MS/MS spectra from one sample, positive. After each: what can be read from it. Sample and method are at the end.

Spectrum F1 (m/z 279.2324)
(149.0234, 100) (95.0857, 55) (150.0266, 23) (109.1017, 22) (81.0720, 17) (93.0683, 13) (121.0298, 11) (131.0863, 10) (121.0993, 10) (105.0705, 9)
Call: Best ion formula, uncertain: C18H31O2+. Some main peaks are unassigned, so the spectrum may be mixed. Retention 8.0 min.

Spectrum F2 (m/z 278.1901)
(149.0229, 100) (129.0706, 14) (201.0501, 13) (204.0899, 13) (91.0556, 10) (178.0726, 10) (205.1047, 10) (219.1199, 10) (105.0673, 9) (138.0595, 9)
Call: Best ion formula, uncertain: C20H24N+. Some main peaks are unassigned, so the spectrum may be mixed. Retention 9.9 min.

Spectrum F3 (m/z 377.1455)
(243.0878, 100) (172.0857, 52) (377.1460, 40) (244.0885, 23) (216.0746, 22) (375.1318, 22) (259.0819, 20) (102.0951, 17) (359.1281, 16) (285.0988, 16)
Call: Tentatively Riboflavin, Cc1cc2nc3c(=O)[nH]c(=O)nc-3n(CC(O)C(O)C(O)CO)c2cc1C (C17H20N4O6, [M+H]+). Confidence 0.70. Retention 3.0 min.
Peaks:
- 172.0857 C10H10N3+
- 259.0819 C12H11N4O3+
- 285.0988 C14H13N4O3+ (C3H8O3 lost)
- 377.1460 C17H21N4O6+ (precursor)
Candidates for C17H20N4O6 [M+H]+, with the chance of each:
- Riboflavin, Cc1cc2nc3c(=O)[nH]c(=O)nc-3n(CC(O)C(O)C(O)CO)c2cc1C 0.70
- Cc1cc2nc(-c3nnco3)c(=O)n(CC(O)C(O)C(O)CO)c2cc1C 0.07
- Cc1cc2nc3[nH]c(=O)n(CC(O)C(O)C(O)CO)c(=O)c3nc2cc1C 0.07
- Cc1cccc2c1nc1c(=O)n(C)c(=O)nc-1n2CC(O)C(O)C(O)CO 0.04
- none of these 0.12

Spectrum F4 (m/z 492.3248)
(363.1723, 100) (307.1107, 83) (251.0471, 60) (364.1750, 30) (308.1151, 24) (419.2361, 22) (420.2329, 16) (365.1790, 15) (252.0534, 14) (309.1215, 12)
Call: Tentatively bis(2,4-ditert-butylphenyl) hydrogen phosphate, CC(C)(C)c1ccc(OP(=O)(O)Oc2ccc(C(C)(C)C)cc2C(C)(C)C)c(C(C)(C)C)c1 (C28H43O4P, [M+NH4]+). This scan alone may not settle the call. Confidence 0.59. Retention 8.6 min.
Peaks:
- 307.1107 C16H20O4P+
- 363.1723 C20H28O4P+
- 419.2361 C24H36O4P+ (C4H11N lost)
- 420.2329 C23H35NO4P+ (C5H12 lost)
Candidates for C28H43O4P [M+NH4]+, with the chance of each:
- bis(2,4-ditert-butylphenyl) hydrogen phosphate, CC(C)(C)c1ccc(OP(=O)(O)Oc2ccc(C(C)(C)C)cc2C(C)(C)C)c(C(C)(C)C)c1 0.59
- bis(2,6-ditert-butylphenyl) hydrogen phosphate, CC(C)(C)c1cccc(C(C)(C)C)c1OP(=O)(O)Oc1c(C(C)(C)C)cccc1C(C)(C)C 0.03
- bis(3,5-ditert-butylphenyl) hydrogen phosphate, CC(C)(C)c1cc(OP(=O)(O)Oc2cc(C(C)(C)C)cc(C(C)(C)C)c2)cc(C(C)(C)C)c1 0.03
- none of these 0.35

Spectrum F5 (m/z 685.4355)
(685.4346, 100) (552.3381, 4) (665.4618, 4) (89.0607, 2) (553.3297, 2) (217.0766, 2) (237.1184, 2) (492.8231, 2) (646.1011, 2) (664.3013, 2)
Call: Best ion formula, uncertain: C42H63NaO4P+. This ion alone may not settle the call. Retention 11.5 min.

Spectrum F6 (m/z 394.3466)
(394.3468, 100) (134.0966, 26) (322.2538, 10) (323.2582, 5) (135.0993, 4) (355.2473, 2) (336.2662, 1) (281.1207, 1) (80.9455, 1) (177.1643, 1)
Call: Tentatively DODPA, CC(C)(C)CC(C)(C)c1ccc(Nc2ccc(C(C)(C)CC(C)(C)C)cc2)cc1 (C28H43N, [M+H]+). Confidence 0.67. Retention 10.1 min.
Peaks:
- 134.0966 C9H12N+
- 322.2538 C23H32N+ (C5H12 lost)
- 336.2662 C24H34N+ (C4H10 lost)
- 394.3468 C28H44N+ (precursor)
Candidates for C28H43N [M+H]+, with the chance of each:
- DODPA, CC(C)(C)CC(C)(C)c1ccc(Nc2ccc(C(C)(C)CC(C)(C)C)cc2)cc1 0.67
- CCCCCC(C)(C)c1ccc(Nc2ccc(C(C)(C)CCCCC)cc2)cc1 0.12
- CCC(C)(C)C(C)(C)c1ccc(Nc2ccc(C(C)(C)C(C)(C)CC)cc2)cc1 0.04
- none of these 0.17

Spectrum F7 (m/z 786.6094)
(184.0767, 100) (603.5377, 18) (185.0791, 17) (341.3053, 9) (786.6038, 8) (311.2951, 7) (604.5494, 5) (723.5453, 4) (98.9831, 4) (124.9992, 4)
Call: Best ion formula, uncertain: C44H85NO8P+. This scan alone may not settle the call. Confidence 0.65. Retention 9.1 min.
Peaks:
- 184.0767 C12H10NO+
- 311.2951 C20H39O2+
- 341.3053 C21H41O3+
- 603.5377 C39H71O4+
- 786.6038 C44H85NO8P+ (precursor)

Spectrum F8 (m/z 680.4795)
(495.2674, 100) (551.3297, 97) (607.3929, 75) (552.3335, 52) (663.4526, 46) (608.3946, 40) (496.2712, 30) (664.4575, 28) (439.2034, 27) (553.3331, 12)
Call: [M+NH4]+ of C42H63O4P, probably Tris(2,4-di-tert-butylphenyl)phosphate, CC(C)(C)c1ccc(OP(=O)(Oc2ccc(C(C)(C)C)cc2C(C)(C)C)Oc2ccc(C(C)(C)C)cc2C(C)(C)C)c(C(C)(C)C)c1. Likely class: Organic phosphoric acids and derivatives. Confidence 0.79. Retention 11.6 min.
Peaks:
- 439.2034 C26H32O4P+
- 495.2674 C30H40O4P+
- 551.3297 C34H48O4P+
- 607.3929 C38H56O4P+ (C4H11N lost)
- 663.4526 C42H64O4P+ (NH3 lost)
Candidates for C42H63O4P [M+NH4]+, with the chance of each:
- Tris(2,4-di-tert-butylphenyl)phosphate, CC(C)(C)c1ccc(OP(=O)(Oc2ccc(C(C)(C)C)cc2C(C)(C)C)Oc2ccc(C(C)(C)C)cc2C(C)(C)C)c(C(C)(C)C)c1 0.79
- none of these 0.21

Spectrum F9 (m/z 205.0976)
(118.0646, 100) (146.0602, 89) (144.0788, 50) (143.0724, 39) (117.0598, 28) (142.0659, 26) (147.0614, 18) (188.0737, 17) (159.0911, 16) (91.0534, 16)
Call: Tentatively Tryptophan, NC(Cc1c[nH]c2ccccc12)C(=O)O (C11H12N2O2, [M+H]+). Confidence 0.69. Retention 1.3 min.
Peaks:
- 91.0534 C7H7+
- 118.0646 C8H8N+ (C3H5NO2 lost)
- 142.0659 C10H8N+ (CH5NO2 lost)
- 146.0602 C9H8NO+ (C2H5NO lost)
- 159.0911 C10H11N2+ (CH2O2 lost)
Candidates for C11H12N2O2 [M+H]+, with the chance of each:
- Tryptophan, NC(Cc1c[nH]c2ccccc12)C(=O)O 0.69
- none of these 0.31

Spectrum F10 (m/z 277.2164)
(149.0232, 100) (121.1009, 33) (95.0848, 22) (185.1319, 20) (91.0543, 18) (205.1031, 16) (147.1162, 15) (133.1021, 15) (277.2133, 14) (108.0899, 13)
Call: Best ion formula, uncertain: C18H29O2+. Some main peaks are unassigned, so the spectrum may be mixed. Retention 7.6 min.

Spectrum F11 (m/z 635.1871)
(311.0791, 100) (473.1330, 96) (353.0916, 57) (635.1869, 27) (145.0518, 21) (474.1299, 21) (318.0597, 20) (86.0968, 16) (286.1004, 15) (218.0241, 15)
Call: [M+H]+ of C24H34N4O14S; a weak lead is COc1cc(NS(=O)(=O)c2ccc(NC3OC(CO)C(OC4OC(CO)C(O)C(O)C4O)C(O)C3O)cc2)nc(OC)n1 or something close to it. This scan alone may not settle the call. Confidence 0.67. Retention 3.4 min.
Peaks:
- 86.0968 C5H12N+
- 145.0518 C7H5N4+
- 635.1869 C24H35N4O14S+ (precursor)
Candidates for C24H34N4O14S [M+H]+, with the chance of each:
- COc1cc(NS(=O)(=O)c2ccc(NC3OC(CO)C(OC4OC(CO)C(O)C(O)C4O)C(O)C3O)cc2)nc(OC)n1 0.67
- none of these 0.33

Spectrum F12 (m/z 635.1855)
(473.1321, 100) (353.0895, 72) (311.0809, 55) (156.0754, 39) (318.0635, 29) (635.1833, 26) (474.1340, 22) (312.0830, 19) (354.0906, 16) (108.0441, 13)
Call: Likely COc1cc(NS(=O)(=O)c2ccc(NC3OC(CO)C(OC4OC(CO)C(O)C(O)C4O)C(O)C3O)cc2)nc(OC)n1 or a close isomer (C24H34N4O14S, [M+H]+). Confidence 0.72. Retention 3.3 min.
Peaks:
- 108.0441 C6H6NO+
- 311.0809 C12H15N4O4S+
- 635.1833 C24H35N4O14S+ (precursor)
Candidates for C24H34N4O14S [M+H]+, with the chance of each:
- COc1cc(NS(=O)(=O)c2ccc(NC3OC(CO)C(OC4OC(CO)C(O)C(O)C4O)C(O)C3O)cc2)nc(OC)n1 0.72
- none of these 0.28

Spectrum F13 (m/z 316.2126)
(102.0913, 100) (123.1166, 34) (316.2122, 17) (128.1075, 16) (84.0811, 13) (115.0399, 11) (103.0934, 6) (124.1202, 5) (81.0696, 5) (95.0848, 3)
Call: Ion C16H30NO5+, likely [M+H]+ of C16H29NO5; structure open. Likely class: Fatty Acyls. Confidence 0.90. Retention 2.6 min.
Peaks:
- 81.0696 C6H9+
- 84.0811 C5H10N+
- 102.0913 C5H12NO+
- 115.0399 C5H7O3+
- 123.1166 C9H15+
- 128.1075 C7H14NO+
- 316.2122 C16H30NO5+ (precursor)
Candidates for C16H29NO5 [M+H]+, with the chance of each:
- COC(=O)CCC(=O)OCCN1C(C)(C)CC(O)CC1(C)C 0.11
- CC1(C)CC(OC(=O)CCCC(=O)O)CC(C)(C)N1CCO (in silico) 0.03
- COC(=O)CCC(=O)OC1CC(C)(C)N(CCO)C(C)(C)C1 (in silico) 0.03
- none of these 0.83

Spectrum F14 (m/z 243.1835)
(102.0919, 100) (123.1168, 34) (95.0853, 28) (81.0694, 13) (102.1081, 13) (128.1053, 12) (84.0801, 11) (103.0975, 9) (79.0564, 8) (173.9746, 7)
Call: Low-mass fragments fit 84.0801 C5H10N+. Retention 2.3 min.

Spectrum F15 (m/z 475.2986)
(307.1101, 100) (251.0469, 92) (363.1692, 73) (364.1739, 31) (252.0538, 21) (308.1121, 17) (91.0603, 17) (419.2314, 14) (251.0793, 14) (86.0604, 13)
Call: Best ion formula, uncertain: C28H44O4P+. Confidence 0.56. Retention 8.5 min.
Peaks:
- 251.0469 C12H12O4P+
- 307.1101 C16H20O4P+
- 363.1692 C20H28O4P+
- 419.2314 C24H36O4P+ (C4H8 lost)
Candidates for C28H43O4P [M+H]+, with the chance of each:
- CC(C)(C)CC(C)(C)c1ccc(OP(=O)(O)Oc2ccc(C(C)(C)CC(C)(C)C)cc2)cc1 0.23
- bis(2,4-ditert-butylphenyl) hydrogen phosphate, CC(C)(C)c1ccc(OP(=O)(O)Oc2ccc(C(C)(C)C)cc2C(C)(C)C)c(C(C)(C)C)c1 0.08
- none of these 0.69

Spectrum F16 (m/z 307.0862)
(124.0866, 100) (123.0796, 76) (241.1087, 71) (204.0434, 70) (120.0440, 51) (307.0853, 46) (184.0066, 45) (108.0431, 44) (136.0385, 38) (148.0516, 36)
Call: [M+H]+ of C13H14N4O3S, probably Cc1cc(C)nc(NS(=O)(=O)c2ccc(NC=O)cc2)n1. Likely class: Benzene and substituted derivatives. Confidence 0.71. Retention 3.0 min.
Peaks:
- 120.0440 C7H6NO+
- 123.0796 C8H11O+
- 124.0866 C6H10N3+
- 148.0516 C7H6N3O+
- 184.0066 C7H6NO3S+
- 204.0434 C6H10N3O3S+
- 241.1087 C13H13N4O+ (H2O2S lost)
- 307.0853 C13H15N4O3S+ (precursor)
Candidates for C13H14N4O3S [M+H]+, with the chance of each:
- Cc1cc(C)nc(NS(=O)(=O)c2ccc(NC=O)cc2)n1 0.71
- none of these 0.29

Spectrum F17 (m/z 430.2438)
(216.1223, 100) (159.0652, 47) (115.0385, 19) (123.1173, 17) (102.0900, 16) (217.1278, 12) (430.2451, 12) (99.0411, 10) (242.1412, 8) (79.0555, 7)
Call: [M+H]+ of C21H35NO8, probably COC(=O)CCC(=O)OCCN1C(C)(C)CC(OC(=O)CCC(=O)OC)CC1(C)C. Confidence 0.74. Retention 3.6 min.
Peaks:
- 79.0555 C6H7+
- 102.0900 C5H12NO+
- 115.0385 C5H7O3+
- 123.1173 C9H15+
- 159.0652 C7H11O4+
- 216.1223 C10H18NO4+
- 242.1412 C12H20NO4+
- 430.2451 C21H36NO8+ (precursor)
Candidates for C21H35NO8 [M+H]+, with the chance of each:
- COC(=O)CCC(=O)OCCN1C(C)(C)CC(OC(=O)CCC(=O)OC)CC1(C)C 0.74
- none of these 0.26

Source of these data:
Organism or sample type: Homo sapiens
Mass spectrometer: maXis
Study design: Untargeted LC-MS metabolomics of human breast milk samples to detect maternal drugs and dietary compounds in milk. The runs are milk samples from mothers plus blanks; there is no experimental group design.
Material: breast milk
Method: RPLC positive mode, maXis impact HD
Title: human breast milk metabolomics (positive mode)
MassIVE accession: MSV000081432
